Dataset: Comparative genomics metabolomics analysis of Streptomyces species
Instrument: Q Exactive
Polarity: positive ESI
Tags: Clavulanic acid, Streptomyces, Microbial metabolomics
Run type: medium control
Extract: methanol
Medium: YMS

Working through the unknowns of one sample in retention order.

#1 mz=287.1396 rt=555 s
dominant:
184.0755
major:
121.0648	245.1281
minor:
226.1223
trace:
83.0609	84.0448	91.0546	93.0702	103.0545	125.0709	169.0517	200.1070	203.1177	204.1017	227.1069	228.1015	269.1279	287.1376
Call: Tentative formulas, best first: C16H19N2O3+ 0.69. The first would be C16H18N2O3 as [M+H]+. Under C16H19N2O3+: peaks explained: 269.1279 C16H17N2O2+, 245.1281 C14H17N2O2+, 228.1015 C14H14NO2+, 226.1223 C15H16NO+, 204.1017 C12H14NO2+, 203.1177 C12H15N2O+, 184.0755 C12H10NO+, 125.0709 C6H9N2O+, 121.0648 C8H9O+, 93.0702 C7H9+, 83.0609 C4H7N2+.

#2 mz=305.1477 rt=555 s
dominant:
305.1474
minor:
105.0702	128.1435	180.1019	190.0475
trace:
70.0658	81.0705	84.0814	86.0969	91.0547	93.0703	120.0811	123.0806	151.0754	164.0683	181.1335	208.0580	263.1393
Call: By mass alone: 128.1435 C8H18N+, 123.0806 C8H11O+, 120.0811 C8H10N+, 105.0702 C8H9+, 93.0703 C7H9+, 91.0547 C7H7+, 86.0969 C5H12N+, 84.0814 C5H10N+.

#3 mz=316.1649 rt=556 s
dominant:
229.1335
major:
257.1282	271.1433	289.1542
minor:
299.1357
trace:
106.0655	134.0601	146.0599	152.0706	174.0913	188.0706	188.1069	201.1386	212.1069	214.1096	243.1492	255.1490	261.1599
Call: Neutral losses: HCN to 289.1542, CH3NO to 271.1433. Tentative formulas, best first: C17H22N3O3+ 0.81. The first would be C17H21N3O3 as [M+H]+. Under C17H22N3O3+: fragments: 289.1542 C16H21N2O3+, 257.1282 C15H17N2O2+, 255.1490 C16H19N2O+, 243.1492 C15H19N2O+, 229.1335 C14H17N2O+, 201.1386 C13H17N2+, 174.0913 C11H12NO+, 152.0706 C8H10NO2+, 134.0601 C8H8NO+.

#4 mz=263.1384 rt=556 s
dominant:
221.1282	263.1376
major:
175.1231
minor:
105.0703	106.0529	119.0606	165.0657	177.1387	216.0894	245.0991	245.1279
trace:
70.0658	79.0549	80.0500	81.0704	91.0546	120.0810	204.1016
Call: Neutral losses: H2O to 245.1279, C2H2O to 221.1282, C3H2O3 to 177.1387. Tentative formulas, best first: C14H19N2O3+ 0.90. The first would be C14H18N2O3 as [M+H]+. Under C14H19N2O3+: fragment formulas: 245.1279 C14H17N2O2+, 221.1282 C12H17N2O2+, 204.1016 C12H14NO2+, 177.1387 C11H17N2+, 175.1231 C11H15N2+, 165.0657 C8H9N2O2+, 120.0810 C8H10N+, 119.0606 C7H7N2+, 105.0703 C8H9+, 91.0546 C7H7+, 81.0704 C6H9+, 80.0500 C5H6N+, 79.0549 C6H7+, 70.0658 C4H8N+.

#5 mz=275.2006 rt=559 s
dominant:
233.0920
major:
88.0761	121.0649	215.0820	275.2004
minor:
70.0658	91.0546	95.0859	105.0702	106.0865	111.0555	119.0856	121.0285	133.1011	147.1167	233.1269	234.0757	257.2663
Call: By mass alone: 147.1167 C11H15+, 133.1011 C10H13+, 121.0649 C8H9O+, 119.0856 C9H11+, 105.0702 C8H9+, 95.0859 C7H11+, 91.0546 C7H7+.

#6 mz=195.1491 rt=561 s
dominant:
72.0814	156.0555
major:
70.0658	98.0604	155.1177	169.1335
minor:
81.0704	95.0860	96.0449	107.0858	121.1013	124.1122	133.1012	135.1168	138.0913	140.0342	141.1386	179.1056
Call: Tentative composition C11H19N2O+. This ion alone may not settle the call.
Annotated peaks: 169.1335 C9H17N2O+ (loss of C2H2); 155.1177 C8H15N2O+ (loss of C3H4); 141.1386 C8H17N2+ (loss of C3H2O); 138.0913 C8H12NO+ (loss of C3H7N); 135.1168 C10H15+ (loss of CH4N2O); 133.1012 C10H13+ (loss of CH6N2O); 124.1122 C8H14N+ (loss of C3H5NO); 121.1013 C9H13+ (loss of C2H6N2O); 107.0858 C8H11+ (loss of C3H8N2O); 98.0604 C5H8NO+ (loss of C6H11N); 96.0449 C5H6NO+ (loss of C6H13N); 95.0860 C7H11+; 81.0704 C6H9+; 72.0814 C4H10N+; 70.0658 C4H8N+

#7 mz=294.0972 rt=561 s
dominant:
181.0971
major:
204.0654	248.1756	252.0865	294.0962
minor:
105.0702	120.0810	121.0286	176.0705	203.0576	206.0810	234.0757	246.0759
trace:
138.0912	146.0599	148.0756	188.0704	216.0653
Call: C14H16NO6+; most likely C14H15NO6 as [M+H]+. No structure assigned.
Annotated peaks: 294.0962 C14H16NO6+ (precursor); 252.0865 C12H14NO5+ (loss of C2H2O); 246.0759 C13H12NO4+ (loss of CH4O2); 234.0757 C12H12NO4+ (loss of C2H4O2); 216.0653 C12H10NO3+ (loss of C2H6O3); 206.0810 C11H12NO3+ (loss of C3H4O3); 204.0654 C11H10NO3+ (loss of C3H6O3); 203.0576 C11H9NO3+•; 188.0704 C11H10NO2+; 176.0705 C10H10NO2+; 148.0756 C9H10NO+; 146.0599 C9H8NO+; 138.0912 C8H12NO+; 121.0286 C7H5O2+; 120.0810 C8H10N+; 105.0702 C8H9+

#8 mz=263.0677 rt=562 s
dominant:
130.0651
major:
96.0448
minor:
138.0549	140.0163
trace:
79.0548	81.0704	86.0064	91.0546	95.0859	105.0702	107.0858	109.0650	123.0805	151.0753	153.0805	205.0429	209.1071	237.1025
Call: By mass alone: 138.0549 C7H8NO2+, 130.0651 C9H8N+, 109.0650 C7H9O+, 96.0448 C5H6NO+, 79.0548 C6H7+.

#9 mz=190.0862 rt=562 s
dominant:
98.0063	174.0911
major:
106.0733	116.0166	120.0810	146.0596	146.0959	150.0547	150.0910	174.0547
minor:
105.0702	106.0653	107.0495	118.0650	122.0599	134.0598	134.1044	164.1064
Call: Tentative composition C11H12NO2+.
Annotated peaks: 174.0547 C10H8NO2+ (loss of CH4); 150.0547 C8H8NO2+ (loss of C3H4); 146.0959 C10H12N+ (loss of CO2); 146.0596 C9H8NO+ (loss of C2H4O); 134.0598 C8H8NO+ (loss of C3H4O); 122.0599 C7H8NO+ (loss of C4H4O); 120.0810 C8H10N+ (loss of C3H2O2); 118.0650 C8H8N+ (loss of C3H4O2); 107.0495 C7H7O+ (loss of C4H5NO); 106.0653 C7H8N+ (loss of C4H4O2); 105.0702 C8H9+ (loss of C3H3NO2)

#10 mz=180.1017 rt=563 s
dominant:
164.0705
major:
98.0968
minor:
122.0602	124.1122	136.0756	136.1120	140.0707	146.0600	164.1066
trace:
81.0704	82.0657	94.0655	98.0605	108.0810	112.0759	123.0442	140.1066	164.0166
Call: C10H14NO2+; most likely C10H13NO2 as [M+H]+. No structure assigned.
Annotated peaks: 164.0705 C9H10NO2+ (loss of CH4); 146.0600 C9H8NO+ (loss of CH6O); 140.0707 C7H10NO2+ (loss of C3H4); 136.1120 C9H14N+ (loss of CO2); 136.0756 C8H10NO+ (loss of C2H4O); 124.1122 C8H14N+ (loss of C2O2); 123.0442 C7H7O2+ (loss of C3H7N); 122.0602 C7H8NO+ (loss of C3H6O); 112.0759 C6H10NO+ (loss of C4H4O); 108.0810 C7H10N+ (loss of C3H4O2); 98.0968 C6H12N+ (loss of C4H2O2); 98.0605 C5H8NO+ (loss of C5H6O); 94.0655 C6H8N+ (loss of C4H6O2); 82.0657 C5H8N+ (loss of C5H6O2); 81.0704 C6H9+ (loss of C4H5NO2)

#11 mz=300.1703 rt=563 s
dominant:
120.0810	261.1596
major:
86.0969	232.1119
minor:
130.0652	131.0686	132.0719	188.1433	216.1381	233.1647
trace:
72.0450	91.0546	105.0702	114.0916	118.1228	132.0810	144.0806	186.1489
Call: Tentative formulas, best first: C17H22N3O2+ 0.56. The first would be C17H21N3O2 as [M+H]+. Under C17H22N3O2+: peaks explained: 261.1596 C15H21N2O2+, 233.1647 C14H21N2O+, 216.1381 C14H18NO+, 188.1433 C13H18N+, 130.0652 C9H8N+, 120.0810 C8H10N+, 114.0916 C6H12NO+, 105.0702 C8H9+, 91.0546 C7H7+, 86.0969 C5H12N+.

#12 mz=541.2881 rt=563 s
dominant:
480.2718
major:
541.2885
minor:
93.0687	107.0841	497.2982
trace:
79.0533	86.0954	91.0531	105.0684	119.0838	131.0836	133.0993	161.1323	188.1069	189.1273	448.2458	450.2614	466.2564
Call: Tentatively COC1CCC=C(C)C(=O)Nc2ccc(O)c(c2)CC(C)CC(OC)C(O)C(C)C=C(C)C1OC(N)=O or a related isomer (C28H42N2O7, [M+Na]+).
Annotated peaks: 541.2885 C28H42N2NaO7+ (precursor); 497.2982 C27H42N2NaO5+ (loss of CO2); 480.2718 C27H39NNaO5+ (loss of CH3NO2); 450.2614 C26H37NNaO4+ (loss of C2H5NO3); 448.2458 C26H35NNaO4+ (loss of C2H7NO3); 189.1273 C13H17O+; 188.1069 C12H14NO+; 161.1323 C12H17+

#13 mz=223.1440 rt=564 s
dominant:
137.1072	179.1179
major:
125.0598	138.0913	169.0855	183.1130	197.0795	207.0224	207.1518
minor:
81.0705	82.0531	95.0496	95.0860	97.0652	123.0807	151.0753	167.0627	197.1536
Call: The ion is C12H19N2O2+. Likely class: Carboxylic acids and derivatives. This scan alone may not settle the call.
Annotated peaks: 183.1130 C9H15N2O2+ (loss of C3H4); 179.1179 C10H15N2O+ (loss of C2H4O); 151.0753 C9H11O2+ (loss of C3H8N2); 138.0913 C8H12NO+ (loss of C4H7NO); 137.1072 C8H13N2+ (loss of C4H6O2); 125.0598 C7H9O2+ (loss of C5H10N2); 123.0807 C8H11O+; 97.0652 C6H9O+; 95.0860 C7H11+; 95.0496 C6H7O+; 81.0705 C6H9+

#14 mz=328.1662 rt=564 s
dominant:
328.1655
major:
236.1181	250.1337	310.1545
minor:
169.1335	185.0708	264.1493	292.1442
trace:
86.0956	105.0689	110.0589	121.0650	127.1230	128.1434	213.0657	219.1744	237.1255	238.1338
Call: Tentative composition C18H22N3O3+.
Annotated peaks: 328.1655 C18H22N3O3+ (precursor); 310.1545 C18H20N3O2+ (loss of H2O); 292.1442 C18H18N3O+ (loss of 2 H2O); 264.1493 C17H18N3+ (loss of CH2O2 + H2O); 250.1337 C16H16N3+ (loss of C2H6O3); 238.1338 C15H16N3+ (loss of C3H6O3); 237.1255 C15H15N3+•; 236.1181 C15H14N3+ (loss of C3H8O3); 213.0657 C12H9N2O2+; 185.0708 C11H9N2O+; 169.1335 C9H17N2O+; 127.1230 C7H15N2+; 121.0650 C8H9O+; 86.0956 C5H12N+

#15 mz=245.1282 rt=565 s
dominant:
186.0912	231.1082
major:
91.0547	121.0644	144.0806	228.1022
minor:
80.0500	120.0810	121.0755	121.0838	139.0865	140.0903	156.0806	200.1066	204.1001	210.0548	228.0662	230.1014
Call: Tentative composition C14H17N2O2+.
Annotated peaks: 228.1022 C14H14NO2+ (loss of NH3); 200.1066 C13H14NO+ (loss of CH3NO); 186.0912 C12H12NO+ (loss of C2H5NO); 156.0806 C11H10N+ (loss of C3H7NO2); 144.0806 C10H10N+; 139.0865 C7H11N2O+; 121.0755 C7H9N2+; 121.0644 C8H9O+; 120.0810 C8H10N+; 91.0547 C7H7+; 80.0500 C5H6N+

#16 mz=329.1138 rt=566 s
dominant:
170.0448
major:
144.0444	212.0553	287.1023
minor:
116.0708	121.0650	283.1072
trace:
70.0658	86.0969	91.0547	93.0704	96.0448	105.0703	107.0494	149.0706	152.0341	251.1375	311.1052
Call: Tentative formulas, best first: C17H17N2O5+ 0.78. The first would be C17H16N2O5 as [M+H]+. Under C17H17N2O5+: fragment formulas: 287.1023 C15H15N2O4+, 283.1072 C16H15N2O3+, 212.0553 C9H10NO5+, 170.0448 C7H8NO4+, 152.0341 C7H6NO3+, 149.0706 C8H9N2O+, 144.0444 C9H6NO+, 121.0650 C8H9O+, 116.0708 C5H10NO2+, 107.0494 C7H7O+, 105.0703 C8H9+, 96.0448 C5H6NO+, 93.0704 C7H9+, 91.0547 C7H7+, 70.0658 C4H8N+.

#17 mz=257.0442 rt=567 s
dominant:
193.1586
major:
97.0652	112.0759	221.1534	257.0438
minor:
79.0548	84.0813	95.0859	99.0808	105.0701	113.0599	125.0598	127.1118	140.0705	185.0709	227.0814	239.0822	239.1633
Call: By mass alone: 140.0705 C7H10NO2+, 113.0599 C6H9O2+, 112.0759 C6H10NO+, 105.0701 C8H9+, 99.0808 C6H11O+, 97.0652 C6H9O+, 79.0548 C6H7+.

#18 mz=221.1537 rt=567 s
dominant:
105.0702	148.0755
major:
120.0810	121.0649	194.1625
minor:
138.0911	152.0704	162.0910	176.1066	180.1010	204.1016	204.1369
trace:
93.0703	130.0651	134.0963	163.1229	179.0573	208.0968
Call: By mass alone: 163.1229 C10H15N2+, 148.0755 C9H10NO+, 121.0649 C8H9O+, 105.0702 C8H9+, 93.0703 C7H9+.

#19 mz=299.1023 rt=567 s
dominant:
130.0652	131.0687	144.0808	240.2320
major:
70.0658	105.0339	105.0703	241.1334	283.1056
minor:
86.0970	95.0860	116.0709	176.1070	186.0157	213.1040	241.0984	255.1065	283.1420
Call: Tentative composition C16H15N2O4+. This scan alone may not settle the call.

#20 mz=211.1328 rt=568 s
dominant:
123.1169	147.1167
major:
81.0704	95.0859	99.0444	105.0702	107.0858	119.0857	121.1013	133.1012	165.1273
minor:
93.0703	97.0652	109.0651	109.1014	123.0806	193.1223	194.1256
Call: Neutral losses: H2O to 193.1223, CH2O2 to 165.1273, CH2O2 + H2O to 147.1167. By mass alone: 165.1273 C11H17O+, 147.1167 C11H15+, 133.1012 C10H13+, 123.1169 C9H15+, 123.0806 C8H11O+, 121.1013 C9H13+, 119.0857 C9H11+, 109.1014 C8H13+, 109.0651 C7H9O+, 107.0858 C8H11+, 105.0702 C8H9+, 99.0444 C5H7O2+, 97.0652 C6H9O+, 95.0859 C7H11+, 93.0703 C7H9+, 81.0704 C6H9+.

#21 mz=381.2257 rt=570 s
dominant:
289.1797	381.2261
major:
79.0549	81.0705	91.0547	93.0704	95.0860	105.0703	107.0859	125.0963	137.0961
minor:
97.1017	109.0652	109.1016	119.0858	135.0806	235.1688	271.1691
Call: Neutral losses: C6H10O4 to 235.1688. By mass alone: 137.0961 C9H13O+, 135.0806 C9H11O+, 125.0963 C8H13O+, 119.0858 C9H11+, 109.1016 C8H13+, 109.0652 C7H9O+, 107.0859 C8H11+, 105.0703 C8H9+, 97.1017 C7H13+, 95.0860 C7H11+, 93.0704 C7H9+, 91.0547 C7H7+, 81.0705 C6H9+.

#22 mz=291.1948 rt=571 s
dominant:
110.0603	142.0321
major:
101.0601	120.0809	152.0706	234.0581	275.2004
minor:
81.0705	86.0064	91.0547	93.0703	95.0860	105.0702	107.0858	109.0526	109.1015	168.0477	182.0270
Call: By mass alone: 109.1015 C8H13+, 107.0858 C8H11+, 105.0702 C8H9+, 101.0601 C5H9O2+, 95.0860 C7H11+, 93.0703 C7H9+, 91.0547 C7H7+, 81.0705 C6H9+.

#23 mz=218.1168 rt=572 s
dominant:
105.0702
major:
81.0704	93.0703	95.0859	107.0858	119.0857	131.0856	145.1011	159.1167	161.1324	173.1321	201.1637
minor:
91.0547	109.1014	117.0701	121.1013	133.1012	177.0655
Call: Tentative composition C13H16NO2+.
Annotated peaks: 159.1167 C12H15+ (loss of CHNO2); 145.1011 C11H13+ (loss of C2H3NO2); 133.1012 C10H13+ (loss of C3H3NO2); 131.0856 C10H11+ (loss of C3H5NO2); 121.1013 C9H13+ (loss of C4H3NO2); 119.0857 C9H11+ (loss of C4H5NO2); 117.0701 C9H9+; 109.1014 C8H13+; 107.0858 C8H11+; 105.0702 C8H9+; 95.0859 C7H11+; 93.0703 C7H9+; 91.0547 C7H7+; 81.0704 C6H9+

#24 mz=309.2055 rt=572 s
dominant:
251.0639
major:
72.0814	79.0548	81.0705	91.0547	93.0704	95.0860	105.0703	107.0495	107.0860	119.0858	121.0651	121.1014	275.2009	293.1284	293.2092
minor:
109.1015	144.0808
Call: By mass alone: 144.0808 C10H10N+, 121.1014 C9H13+, 121.0651 C8H9O+, 119.0858 C9H11+, 109.1015 C8H13+, 107.0860 C8H11+, 107.0495 C7H7O+, 105.0703 C8H9+, 95.0860 C7H11+, 93.0704 C7H9+, 91.0547 C7H7+, 79.0548 C6H7+.

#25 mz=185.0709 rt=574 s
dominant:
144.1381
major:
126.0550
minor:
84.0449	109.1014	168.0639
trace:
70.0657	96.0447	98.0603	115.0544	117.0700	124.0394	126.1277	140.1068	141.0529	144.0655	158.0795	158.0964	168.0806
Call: By mass alone: 117.0700 C9H9+, 109.1014 C8H13+, 84.0449 C4H6NO+.
